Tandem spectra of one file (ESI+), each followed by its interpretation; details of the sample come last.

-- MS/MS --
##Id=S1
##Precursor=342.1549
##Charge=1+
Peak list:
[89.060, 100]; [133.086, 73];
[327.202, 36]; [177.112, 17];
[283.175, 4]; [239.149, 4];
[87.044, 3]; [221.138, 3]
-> Best ion formula, uncertain: C16H24NO7+. Confidence 0.55. tR 196 s.
Assigned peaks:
  89.060 = C4H9O2+
  133.086 = C6H13O3+
  177.112 = C8H17O4+

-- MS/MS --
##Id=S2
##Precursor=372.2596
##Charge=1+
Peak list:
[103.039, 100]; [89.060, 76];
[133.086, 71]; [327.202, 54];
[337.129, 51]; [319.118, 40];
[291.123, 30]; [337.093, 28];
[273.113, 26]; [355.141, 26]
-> C16H38NO8+; most likely C16H34O8 as [M+NH4]+. No structure assigned. tR 202 s.

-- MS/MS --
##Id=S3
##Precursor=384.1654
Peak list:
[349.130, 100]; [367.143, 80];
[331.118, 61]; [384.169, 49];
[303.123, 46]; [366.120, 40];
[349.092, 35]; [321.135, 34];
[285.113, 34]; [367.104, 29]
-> C18H26NO8+; most likely C18H22O8 as [M+NH4]+. No structure assigned. Confidence 0.96. tR 200 s.
Assigned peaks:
  285.113 = C17H17O4+ (CH9NO4 lost)
  303.123 = C17H19O5+ (CH7NO3 lost)
  321.135 = C17H21O6+ (CH5NO2 lost)
  331.118 = C18H19O6+ (2 H2O + NH3 lost)
  384.169 = precursor

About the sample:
Source given for the study: environmental samples
Acquired on: Q Exactive
Study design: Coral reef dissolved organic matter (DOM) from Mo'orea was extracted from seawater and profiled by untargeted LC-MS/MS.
Method: Q Exactive LC-MS/MS, PPL extract
Material: seawater DOM (PPL extract)
Setting: coral reef, Mo'orea
Dataset: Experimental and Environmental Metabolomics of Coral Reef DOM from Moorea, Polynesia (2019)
